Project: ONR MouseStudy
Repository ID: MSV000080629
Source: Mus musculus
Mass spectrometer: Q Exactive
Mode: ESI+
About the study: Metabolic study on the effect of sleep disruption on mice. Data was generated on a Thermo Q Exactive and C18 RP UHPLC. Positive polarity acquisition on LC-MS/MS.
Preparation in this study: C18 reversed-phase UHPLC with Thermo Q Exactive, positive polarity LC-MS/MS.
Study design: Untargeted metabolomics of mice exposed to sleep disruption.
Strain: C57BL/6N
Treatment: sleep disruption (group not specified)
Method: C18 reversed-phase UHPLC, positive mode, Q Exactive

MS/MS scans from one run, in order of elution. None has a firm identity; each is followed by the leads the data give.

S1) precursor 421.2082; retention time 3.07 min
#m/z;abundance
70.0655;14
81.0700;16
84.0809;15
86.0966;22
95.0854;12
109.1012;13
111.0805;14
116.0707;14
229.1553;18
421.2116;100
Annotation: Ranked ion formulas (unconfirmed): C20H29N4O6+ 0.15. Low-mass fragments fit 116.0707 C5H10NO2+, 109.1012 C8H13+, 95.0854 C7H11+, 86.0966 C5H12N+, 84.0809 C5H10N+, 81.0700 C6H9+, 70.0655 C4H8N+.

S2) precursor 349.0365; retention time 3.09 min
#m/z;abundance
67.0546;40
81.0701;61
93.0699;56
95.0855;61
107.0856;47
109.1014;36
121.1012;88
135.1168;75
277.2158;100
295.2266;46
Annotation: The ion is C12H14KN4O4S+. Class: Benzene and substituted derivatives. This ion alone may not settle the call. Confidence 0.96.
Fragment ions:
- 109.1014 = C8H13+
- 107.0856 = C8H11+
- 95.0855 = C7H11+
- 93.0699 = C7H9+
- 81.0701 = C6H9+
- 67.0546 = C5H7+

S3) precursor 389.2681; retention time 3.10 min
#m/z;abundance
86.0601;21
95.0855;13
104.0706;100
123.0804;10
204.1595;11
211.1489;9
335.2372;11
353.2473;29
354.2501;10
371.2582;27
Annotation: The ion is C24H37O4+. Some main peaks are unassigned, so the spectrum may be mixed.
